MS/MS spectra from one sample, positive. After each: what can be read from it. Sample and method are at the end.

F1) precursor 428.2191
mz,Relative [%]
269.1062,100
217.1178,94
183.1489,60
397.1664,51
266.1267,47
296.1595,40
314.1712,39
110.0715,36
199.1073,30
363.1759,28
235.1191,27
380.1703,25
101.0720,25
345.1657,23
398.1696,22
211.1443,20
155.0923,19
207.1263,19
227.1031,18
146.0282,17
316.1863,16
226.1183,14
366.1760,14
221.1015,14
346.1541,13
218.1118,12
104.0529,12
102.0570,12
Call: Small ions: 155.0923 C6H11N4O+, 110.0715 C5H8N3+. Often a marker: 110.0715 (histidine immonium); isomers are possible. RT = 156 s

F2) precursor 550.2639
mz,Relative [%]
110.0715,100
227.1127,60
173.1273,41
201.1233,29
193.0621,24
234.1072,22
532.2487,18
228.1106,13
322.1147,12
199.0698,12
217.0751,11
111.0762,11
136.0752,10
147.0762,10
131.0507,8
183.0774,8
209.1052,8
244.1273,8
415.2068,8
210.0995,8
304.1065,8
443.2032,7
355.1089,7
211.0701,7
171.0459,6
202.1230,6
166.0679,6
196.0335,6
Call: Small ions: 147.0762 C5H11N2O3+, 110.0715 C5H8N3+. Often a marker: 110.0715 (histidine immonium); isomers are possible. RT = 157 s

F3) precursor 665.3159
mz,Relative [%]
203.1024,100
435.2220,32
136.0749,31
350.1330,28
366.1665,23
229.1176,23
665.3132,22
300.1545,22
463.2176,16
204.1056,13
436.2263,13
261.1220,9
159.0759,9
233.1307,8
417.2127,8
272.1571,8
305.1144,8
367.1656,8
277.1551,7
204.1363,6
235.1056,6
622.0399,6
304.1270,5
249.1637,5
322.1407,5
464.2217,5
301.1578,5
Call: Ion C30H45N6O11+, likely [M+H]+ of C30H44N6O11; structure open. (p = 0.77). RT = 159 s.
Assigned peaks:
  136.0749 = C8H10NO+
  159.0759 = C6H11N2O3+
  203.1024 = C8H15N2O4+
  229.1176 = C10H17N2O4+
  249.1637 = C19H21+
  272.1571 = C7H22N5O6+
  277.1551 = C15H21N2O3+
  300.1545 = C13H22N3O5+
  305.1144 = C16H13N6O+
  322.1407 = C15H20N3O5+
  366.1665 = C17H24N3O6+
  367.1656 = C21H23N2O4+
  435.2220 = C20H35O10+
  665.3132 = precursor

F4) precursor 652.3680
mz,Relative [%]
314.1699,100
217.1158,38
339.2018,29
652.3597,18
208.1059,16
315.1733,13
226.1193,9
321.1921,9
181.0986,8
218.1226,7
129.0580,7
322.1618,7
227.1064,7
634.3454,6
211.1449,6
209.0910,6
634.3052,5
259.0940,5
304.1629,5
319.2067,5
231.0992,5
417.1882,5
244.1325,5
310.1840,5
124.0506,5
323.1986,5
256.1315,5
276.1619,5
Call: Ion C30H50N7O9+, likely [M+H]+ of C30H49N7O9; structure open. Likely class: Polypeptides. This scan alone may not settle the call. (p = 0.92). RT = 160 s.
Assigned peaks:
  124.0506 = C5H6N3O+
  211.1449 = C11H19N2O2+
  226.1193 = C10H16N3O3+
  227.1064 = C15H15O2+
  231.0992 = C10H11N6O+
  244.1325 = C15H18NO2+
  259.0940 = C11H11N6O2+
  310.1840 = C9H24N7O5+
  314.1699 = C12H22N6O4+•
  321.1921 = C16H25N4O3+
  323.1986 = C18H23N6+
  417.1882 = C19H25N6O5+
  652.3597 = precursor
Chance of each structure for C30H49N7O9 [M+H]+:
  CC(C)CC(NC(=O)C1CCCN1C(=O)C(N)CCC(N)=O)C(=O)N1CCCC1C(=O)N1CCCC1C(=O)NC(C(=O)O)C(C)O (in silico) 7%
  CCC(C)C(NC(=O)C1CCCN1C(=O)C(N)CCC(N)=O)C(=O)N1CCCC1C(=O)N1CCCC1C(=O)NC(C(=O)O)C(C)O (in silico) 3%
  none of these 90%

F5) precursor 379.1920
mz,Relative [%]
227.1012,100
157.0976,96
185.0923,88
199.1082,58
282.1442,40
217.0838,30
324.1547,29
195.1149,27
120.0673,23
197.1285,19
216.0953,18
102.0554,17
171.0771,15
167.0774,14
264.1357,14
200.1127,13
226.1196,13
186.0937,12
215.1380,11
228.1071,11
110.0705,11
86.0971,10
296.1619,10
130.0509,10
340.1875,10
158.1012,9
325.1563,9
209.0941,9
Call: Small ions: 157.0976 C7H13N2O2+, 102.0554 C4H8NO2+. RT = 160 s

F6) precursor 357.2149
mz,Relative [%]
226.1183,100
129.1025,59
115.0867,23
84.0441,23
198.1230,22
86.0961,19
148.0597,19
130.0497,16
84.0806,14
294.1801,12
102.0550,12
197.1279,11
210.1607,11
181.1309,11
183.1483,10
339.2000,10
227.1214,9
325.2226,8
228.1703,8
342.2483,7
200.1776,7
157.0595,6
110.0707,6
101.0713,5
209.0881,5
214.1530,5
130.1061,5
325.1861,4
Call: Ion C16H29N4O5+, likely [M+H]+ of C16H28N4O5; structure open. (p = 0.89). RT = 162 s.
Assigned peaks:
  84.0441 = C4H6NO+
  84.0806 = C5H10N+
  86.0961 = C5H12N+
  101.0713 = C4H9N2O+
  102.0550 = C4H8NO2+
  110.0707 = C5H8N3+
  115.0867 = C5H11N2O+
  129.1025 = C6H13N2O+
  130.0497 = C5H8NO3+
  148.0597 = C5H10NO4+
  183.1483 = C10H19N2O+ (loss of C6H10N2O4)
  197.1279 = C10H17N2O2+ (loss of C6H12N2O3)
  198.1230 = C9H16N3O2+ (loss of C7H13NO3)
  209.0881 = C5H13N4O5+ (loss of C11H16)
  210.1607 = C11H20N3O+ (loss of C5H9NO4)
  226.1183 = C10H16N3O3+ (loss of C6H13NO2)
  228.1703 = C11H22N3O2+ (loss of C5H7NO3)
  325.1861 = C15H25N4O4+ (loss of CH4O)
Chance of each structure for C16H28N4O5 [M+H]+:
  Pro-Gln-Ile, CCC(C)C(NC(=O)C(CCC(N)=O)NC(=O)C1CCCN1)C(=O)O 16%
  none of these 84%

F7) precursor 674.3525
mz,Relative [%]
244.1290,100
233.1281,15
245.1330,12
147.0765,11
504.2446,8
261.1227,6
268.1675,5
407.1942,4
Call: [M+H]+ of C32H47N7O9; a weak lead is CC(N)C(=O)NC(C(=O)N1CCCC1C(=O)NC(Cc1ccc(O)cc1)C(=O)N1CCCC1C(=O)NC(CCC(N)=O)C(=O)O)C(C)C or something close to it. (p = 0.51). RT = 163 s.
Assigned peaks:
  147.0765 = C5H11N2O3+
  233.1281 = C13H17N2O2+
  244.1290 = C10H18N3O4+
  261.1227 = C14H17N2O3+
  504.2446 = C24H34N5O7+ (loss of C8H14N2O2)
Chance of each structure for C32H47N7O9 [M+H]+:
  CC(N)C(=O)NC(C(=O)N1CCCC1C(=O)NC(Cc1ccc(O)cc1)C(=O)N1CCCC1C(=O)NC(CCC(N)=O)C(=O)O)C(C)C 51%
  none of these 49%

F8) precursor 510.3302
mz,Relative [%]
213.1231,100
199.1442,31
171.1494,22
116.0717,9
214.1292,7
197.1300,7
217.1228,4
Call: Likely CC(C)C(N)C(=O)NC(C(=O)NC(C(=O)N1CCCC1C(=O)N1CCCC1C(=O)O)C(C)C)C(C)C or a close isomer (C25H43N5O6, [M+H]+). Likely class: Polypeptides. (p = 0.76). RT = 165 s.
Assigned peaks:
  171.1494 = C9H19N2O+
  199.1442 = C10H19N2O2+
  213.1231 = C10H17N2O3+
  217.1228 = C14H17O2+
Chance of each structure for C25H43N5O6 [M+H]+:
  CC(C)C(N)C(=O)NC(C(=O)NC(C(=O)N1CCCC1C(=O)N1CCCC1C(=O)O)C(C)C)C(C)C 76%
  none of these 24%

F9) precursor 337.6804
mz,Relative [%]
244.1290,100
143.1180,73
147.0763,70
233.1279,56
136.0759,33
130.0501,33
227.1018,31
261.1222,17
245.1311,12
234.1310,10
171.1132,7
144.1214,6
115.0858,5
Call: Small ions: 136.0759 C8H10NO+, 130.0501 C5H8NO3+. Often a marker: 136.0759 (tyrosine immonium); isomers are possible. RT = 166 s

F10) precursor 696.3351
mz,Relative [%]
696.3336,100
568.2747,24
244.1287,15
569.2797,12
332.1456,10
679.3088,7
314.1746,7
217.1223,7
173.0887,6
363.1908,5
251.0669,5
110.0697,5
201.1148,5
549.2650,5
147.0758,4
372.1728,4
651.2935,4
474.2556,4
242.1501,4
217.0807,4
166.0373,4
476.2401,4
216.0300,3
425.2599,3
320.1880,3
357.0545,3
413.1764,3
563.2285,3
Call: Ion C32H47N7NaO9+, likely [M+Na]+ of C32H47N7O9; structure open. Another ion of the same compound would help confirm this. (p = 0.90). RT = 167 s.
Assigned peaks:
  110.0697 = C3H9N3Na+
  147.0758 = C5H11N2O3+
  166.0373 = C8H5N3Na+
  201.1148 = C13H15NO+•
  217.0807 = C7H10N6NaO+
  217.1223 = C14H17O2+
  242.1501 = C11H20N3O3+
  314.1746 = C19H24NO3+
  332.1456 = C13H22N3O7+
  413.1764 = C14H26N6NaO7+
  474.2556 = C20H36N5O8+
  549.2650 = C23H38N6NaO8+ (loss of C9H9NO)
  568.2747 = C27H39N5NaO7+ (loss of C5H8N2O2)
  696.3336 = precursor

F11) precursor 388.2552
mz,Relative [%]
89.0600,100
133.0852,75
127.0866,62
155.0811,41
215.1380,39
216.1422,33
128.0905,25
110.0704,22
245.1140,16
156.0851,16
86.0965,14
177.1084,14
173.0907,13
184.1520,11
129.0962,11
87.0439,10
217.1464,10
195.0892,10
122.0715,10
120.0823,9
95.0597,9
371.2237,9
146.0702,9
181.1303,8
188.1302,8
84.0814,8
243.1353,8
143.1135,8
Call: The ion is C16H38NO9+. This scan alone may not settle the call. RT = 167 s

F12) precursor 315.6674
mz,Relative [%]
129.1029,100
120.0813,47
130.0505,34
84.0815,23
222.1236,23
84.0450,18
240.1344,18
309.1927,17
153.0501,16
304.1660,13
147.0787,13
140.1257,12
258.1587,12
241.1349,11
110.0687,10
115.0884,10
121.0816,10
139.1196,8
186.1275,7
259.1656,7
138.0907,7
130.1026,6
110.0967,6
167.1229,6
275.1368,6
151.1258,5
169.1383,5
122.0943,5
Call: Small ions: 110.0967 C7H12N+. RT = 168 s

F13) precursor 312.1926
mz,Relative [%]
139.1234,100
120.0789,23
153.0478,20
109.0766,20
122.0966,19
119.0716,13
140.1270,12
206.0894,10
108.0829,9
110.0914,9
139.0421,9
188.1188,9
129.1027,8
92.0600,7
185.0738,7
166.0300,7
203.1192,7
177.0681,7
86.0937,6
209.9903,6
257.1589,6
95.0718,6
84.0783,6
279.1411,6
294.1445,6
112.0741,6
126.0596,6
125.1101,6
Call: Ion formula probably C15H26N3O4+. Another ion of the same compound would help confirm this. (p = 0.59). RT = 168 s.
Assigned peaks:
  109.0766 = C6H9N2+
  122.0966 = C8H12N+ (loss of C7H14N2O4)
  129.1027 = C6H13N2O+ (loss of C9H13NO3)
  139.1234 = C8H15N2+ (loss of C7H11NO4)

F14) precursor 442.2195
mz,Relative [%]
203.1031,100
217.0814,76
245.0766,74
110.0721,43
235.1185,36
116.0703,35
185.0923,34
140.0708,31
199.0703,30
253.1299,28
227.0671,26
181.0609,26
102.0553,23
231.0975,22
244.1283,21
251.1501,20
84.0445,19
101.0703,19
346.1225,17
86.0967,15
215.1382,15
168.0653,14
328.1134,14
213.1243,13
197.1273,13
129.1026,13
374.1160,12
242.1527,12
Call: Small ions: 168.0653 C8H10NO3+, 140.0708 C7H10NO2+, 129.1026 C6H13N2O+, 116.0703 C5H10NO2+, 102.0553 C4H8NO2+, 86.0967 C5H12N+, 84.0445 C4H6NO+. Often a marker: 86.0967 (leucine or isoleucine immonium), 84.0445 (glutamate or glutamine fragment); isomers are possible. RT = 169 s

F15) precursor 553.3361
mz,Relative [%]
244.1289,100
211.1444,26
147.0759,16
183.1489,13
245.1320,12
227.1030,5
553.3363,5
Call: [M+H]+ of C26H44N6O7; a weak lead is CC(C)CC(N)C(=O)N1CCCC1C(=O)NC(C(=O)N1CCCC1C(=O)NC(CCC(N)=O)C(=O)O)C(C)C or something close to it. (p = 0.54). RT = 169 s.
Assigned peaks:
  147.0759 = C5H11N2O3+
  183.1489 = C10H19N2O+
  211.1444 = C11H19N2O2+
  244.1289 = C10H18N3O4+
  553.3363 = precursor
Chance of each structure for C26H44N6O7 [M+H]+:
  CC(C)CC(N)C(=O)N1CCCC1C(=O)NC(C(=O)N1CCCC1C(=O)NC(CCC(N)=O)C(=O)O)C(C)C 54%
  CCC(C)C(N)C(=O)N1CCCC1C(=O)NC(C(=O)N1CCCC1C(=O)NC(CCC(N)=O)C(=O)O)C(C)C (in silico) 7%
  none of these 39%

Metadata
MS platform: maXis
Time: 24 h
Setting: bioreactor
Treatment: Cholic acid
Title: Bile Acid Bioreactor Samples
Keywords: Bile Acids
